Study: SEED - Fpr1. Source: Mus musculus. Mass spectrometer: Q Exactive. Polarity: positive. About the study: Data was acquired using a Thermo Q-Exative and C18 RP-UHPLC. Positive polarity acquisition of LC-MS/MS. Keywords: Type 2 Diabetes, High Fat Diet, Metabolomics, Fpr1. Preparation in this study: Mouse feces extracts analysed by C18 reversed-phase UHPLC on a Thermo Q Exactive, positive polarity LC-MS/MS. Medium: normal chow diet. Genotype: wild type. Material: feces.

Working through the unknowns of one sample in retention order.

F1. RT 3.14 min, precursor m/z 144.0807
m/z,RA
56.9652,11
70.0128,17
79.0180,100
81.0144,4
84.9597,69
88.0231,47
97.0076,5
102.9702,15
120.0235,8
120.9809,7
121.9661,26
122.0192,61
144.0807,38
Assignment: Ion formula C10H10N+; adduct and structure open. This ion alone may not settle the call. Some main peaks are unassigned, so the spectrum may be mixed.

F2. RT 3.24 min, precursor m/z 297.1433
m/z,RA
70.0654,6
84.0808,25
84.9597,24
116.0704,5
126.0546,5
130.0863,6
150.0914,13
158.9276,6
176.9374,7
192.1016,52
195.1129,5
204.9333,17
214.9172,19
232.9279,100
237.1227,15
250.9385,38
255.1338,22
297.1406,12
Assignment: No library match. Formula: undetermined. Mass differences fit C2H2O to 255.1338, C2H4O2 to 237.1227. By mass alone: 150.0914 C9H12NO+, 130.0863 C6H12NO2+, 116.0704 C5H10NO2+, 84.0808 C5H10N+, 70.0654 C4H8N+.

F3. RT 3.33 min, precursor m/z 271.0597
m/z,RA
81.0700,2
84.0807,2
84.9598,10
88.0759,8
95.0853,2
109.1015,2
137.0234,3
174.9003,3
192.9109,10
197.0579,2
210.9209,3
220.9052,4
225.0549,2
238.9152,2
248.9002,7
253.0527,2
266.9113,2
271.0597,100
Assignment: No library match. Formula: undetermined. Mass differences fit CH2O2 to 225.0549. By mass alone: 88.0759 C4H10NO+, 84.0807 C5H10N+, 81.0700 C6H9+.

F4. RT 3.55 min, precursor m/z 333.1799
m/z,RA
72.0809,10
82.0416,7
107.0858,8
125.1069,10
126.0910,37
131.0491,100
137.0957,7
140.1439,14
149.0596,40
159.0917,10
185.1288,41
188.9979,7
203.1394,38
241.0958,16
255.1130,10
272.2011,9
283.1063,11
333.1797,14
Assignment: C18H25N2O4+; most likely C18H24N2O4 as [M+H]+. No structure assigned. This scan alone may not settle the call. Estimated probability 0.75.
Peak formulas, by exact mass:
72.0809: C4H10N+
107.0858: C8H11+
125.1069: C7H13N2+
126.0910: C7H12NO+
131.0491: C9H7O+
137.0957: C9H13O+
140.1439: C9H18N+
149.0596: C9H9O2+
159.0917: C10H11N2+
185.1288: C9H17N2O2+
203.1394: C9H19N2O3+
255.1130: C15H15N2O2+ loss of C3H10O2
333.1797: precursor

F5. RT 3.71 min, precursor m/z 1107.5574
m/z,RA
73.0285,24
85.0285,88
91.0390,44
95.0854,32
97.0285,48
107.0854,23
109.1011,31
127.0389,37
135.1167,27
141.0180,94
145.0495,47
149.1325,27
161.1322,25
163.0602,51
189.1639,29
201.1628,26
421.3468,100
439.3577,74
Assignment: Tentatively CC1(C)CC2C3=CCC4C5(C)CCC(OC6OC(C(=O)O)C(O)C(O)C6OC6OC(CO)C(O)C(O)C6OC6OC(CO)C(O)C(O)C6O)C(C)(CO)C5CCC4(C)C3(C)CCC2(C)C(OC2OCC(O)C(O)C2O)C1O or a related isomer (C53H86O24, [M+H]+). Likely class: Prenol lipids. Estimated probability 0.53.
Peak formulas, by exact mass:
73.0285: C3H5O2+
85.0285: C4H5O2+
91.0390: C3H7O3+
95.0854: C7H11+
97.0285: C5H5O2+
107.0854: C8H11+
109.1011: C8H13+
127.0389: C6H7O3+
135.1167: C10H15+
141.0180: C6H5O4+
145.0495: C6H9O4+
149.1325: C11H17+
161.1322: C12H17+
163.0602: C6H11O5+
189.1639: C14H21+
201.1628: C15H21+
421.3468: C30H45O+
439.3577: C30H47O2+
Structure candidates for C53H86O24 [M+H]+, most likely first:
0.30 Soyasaponin A2, CC1(C)CC2C3=CCC4C5(C)CCC(OC6OC(C(=O)O)C(O)C(O)C6OC6OC(CO)C(O)C(O)C6O)C(C)(CO)C5CCC4(C)C3(C)CCC2(C)C(OC2OCC(O)C(OC3OC(CO)C(O)C(O)C3O)C2O)C1O
0.12 CC1(C)CC2C3=CCC4C5(C)CCC(OC6OC(C(=O)O)C(O)C(O)C6OC6OC(CO)C(O)C(O)C6O)C(C)(CO)C5CCC4(C)C3(C)CCC2(C)C(OC2OCC(O)C(O)C2OC2OC(CO)C(O)C(O)C2O)C1O
0.06 CC1(C)CC2C3=CCC4C5(C)CCC(OC6OC(C(=O)O)C(O)C(O)C6OC6OC(CO)C(O)C(O)C6OC6OC(CO)C(O)C(O)C6O)C(C)(CO)C5CCC4(C)C3(C)CCC2(C)C(OC2OCC(O)C(O)C2O)C1O
0.06 CC1(C)CC(O)C2(CO)C(O)CC3(C)C(=CCC4C5(C)CCC(OC6OC(C(=O)O)C(O)C(OC7OCC(O)C(O)C7OC7OC(CO)C(O)C(O)C7O)C6OC6OC(CO)C(O)C(O)C6O)C(C)(C)C5CCC43C)C2C1
0.46 not listed

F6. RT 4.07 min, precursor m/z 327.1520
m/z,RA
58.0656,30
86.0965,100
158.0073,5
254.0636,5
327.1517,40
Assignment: [M+H]+ of C19H22N2OS, probably Acepromazine, CC(=O)c1ccc2c(c1)N(CCCN(C)C)c1ccccc1S2. Likely class: Benzothiazines. Estimated probability 0.81.
Peak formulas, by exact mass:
58.0656: C3H8N+ dimethyliminium
86.0965: C5H12N+
254.0636: C15H12NOS+ loss of C4H11N
327.1517: precursor
Structure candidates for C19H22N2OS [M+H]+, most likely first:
0.81 Acepromazine, CC(=O)c1ccc2c(c1)N(CCCN(C)C)c1ccccc1S2
0.13 1-[10-[3-(dimethylamino)propyl]phenothiazin-3-yl]ethanone, CC(=O)c1ccc2c(c1)Sc1ccccc1N2CCCN(C)C
0.06 not listed

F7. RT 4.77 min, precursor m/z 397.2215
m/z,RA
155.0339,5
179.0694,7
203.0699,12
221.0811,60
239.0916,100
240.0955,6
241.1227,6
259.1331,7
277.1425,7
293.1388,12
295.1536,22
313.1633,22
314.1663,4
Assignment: C21H33O7+; most likely C21H32O7 as [M+H]+. No structure assigned. This scan alone may not settle the call. Estimated probability 0.85.
Peak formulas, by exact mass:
155.0339: C7H7O4+
179.0694: C10H11O3+
203.0699: C12H11O3+
221.0811: C12H13O4+
239.0916: C12H15O5+
277.1425: C16H21O4+
293.1388: C16H21O5+
295.1536: C16H23O5+
313.1633: C16H25O6+ loss of C5H8O

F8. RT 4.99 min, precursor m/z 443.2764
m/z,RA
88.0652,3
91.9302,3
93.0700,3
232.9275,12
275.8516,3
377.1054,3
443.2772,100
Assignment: Best ion formula, uncertain: C25H40NaO5+. This ion alone may not settle the call.

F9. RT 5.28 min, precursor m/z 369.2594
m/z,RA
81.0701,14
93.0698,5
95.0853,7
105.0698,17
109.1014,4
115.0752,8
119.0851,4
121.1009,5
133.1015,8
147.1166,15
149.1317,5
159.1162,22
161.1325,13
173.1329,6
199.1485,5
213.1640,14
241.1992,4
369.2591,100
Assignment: Best ion formula, uncertain: C19H38NaO5+. This ion alone may not settle the call. Estimated probability 0.58.
Peak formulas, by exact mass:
81.0701: C6H9+
93.0698: C7H9+
95.0853: C7H11+
105.0698: C8H9+
109.1014: C8H13+
115.0752: C6H11O2+
119.0851: C9H11+
121.1009: C9H13+
133.1015: C10H13+
147.1166: C11H15+
149.1317: C11H17+
159.1162: C12H15+
161.1325: C12H17+
173.1329: C13H17+
199.1485: C15H19+
213.1640: C16H21+
369.2591: precursor

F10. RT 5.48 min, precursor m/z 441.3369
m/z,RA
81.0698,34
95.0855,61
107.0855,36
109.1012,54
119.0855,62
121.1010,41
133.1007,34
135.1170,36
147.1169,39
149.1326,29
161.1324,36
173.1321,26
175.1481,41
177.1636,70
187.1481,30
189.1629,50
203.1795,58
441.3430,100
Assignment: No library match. Tentative formulas, best first: C29H45O3+ (94% of fragment height). If C29H45O3+: assigned ions: 203.1795 C15H23+, 189.1629 C14H21+, 187.1481 C14H19+, 177.1636 C13H21+, 175.1481 C13H19+, 173.1321 C13H17+, 161.1324 C12H17+, 149.1326 C11H17+, 147.1169 C11H15+, 135.1170 C10H15+, 133.1007 C10H13+, 121.1010 C9H13+, 119.0855 C9H11+, 109.1012 C8H13+, 107.0855 C8H11+, 95.0855 C7H11+, 81.0698 C6H9+.

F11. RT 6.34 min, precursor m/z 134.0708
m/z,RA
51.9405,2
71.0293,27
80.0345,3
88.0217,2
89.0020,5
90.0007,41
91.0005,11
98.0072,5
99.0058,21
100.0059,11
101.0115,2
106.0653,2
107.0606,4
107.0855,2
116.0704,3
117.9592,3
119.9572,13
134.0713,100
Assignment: Best ion formula, uncertain: C7H8N3+. Possibly formed in the source.

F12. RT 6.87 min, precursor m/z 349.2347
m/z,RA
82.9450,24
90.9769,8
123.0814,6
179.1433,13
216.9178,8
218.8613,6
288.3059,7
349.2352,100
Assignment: Best ion formula, uncertain: C19H34NaO4+. This scan alone may not settle the call.

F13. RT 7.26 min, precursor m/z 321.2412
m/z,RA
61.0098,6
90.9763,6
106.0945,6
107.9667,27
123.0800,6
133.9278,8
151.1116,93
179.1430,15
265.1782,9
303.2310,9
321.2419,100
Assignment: C20H33O3+; most likely C20H32O3 as [M+H]+. No structure assigned. Estimated probability 0.83.
Peak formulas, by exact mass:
123.0800: C8H11O+
151.1116: C10H15O+
179.1430: C12H19O+
303.2310: C20H31O2+ loss of H2O
321.2419: precursor
Structure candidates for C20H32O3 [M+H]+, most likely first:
0.35 11-(3,4-dimethyl-5-propylfuran-2-yl)undec-10-enoic acid, CCCc1oc(C=CCCCCCCCCC(=O)O)c(C)c1C
0.65 not listed

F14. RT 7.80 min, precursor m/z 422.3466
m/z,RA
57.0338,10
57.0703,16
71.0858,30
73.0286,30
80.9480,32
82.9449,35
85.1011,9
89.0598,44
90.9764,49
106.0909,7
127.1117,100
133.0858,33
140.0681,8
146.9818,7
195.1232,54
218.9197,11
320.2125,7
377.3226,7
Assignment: Best ion formula, uncertain: C22H48NO6+. Estimated probability 0.54.
Peak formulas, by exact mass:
57.0338: C3H5O+
57.0703: C4H9+
71.0858: C5H11+
73.0286: C3H5O2+
85.1011: C6H13+
127.1117: C8H15O+
195.1232: C8H19O5+

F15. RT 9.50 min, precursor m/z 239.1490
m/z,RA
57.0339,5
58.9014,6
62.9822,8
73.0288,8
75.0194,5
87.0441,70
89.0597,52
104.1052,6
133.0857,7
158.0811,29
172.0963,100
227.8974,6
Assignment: C10H23O6+; most likely C10H22O6 as [M+H]+. No structure assigned. Some main peaks are unassigned, so the spectrum may be mixed.
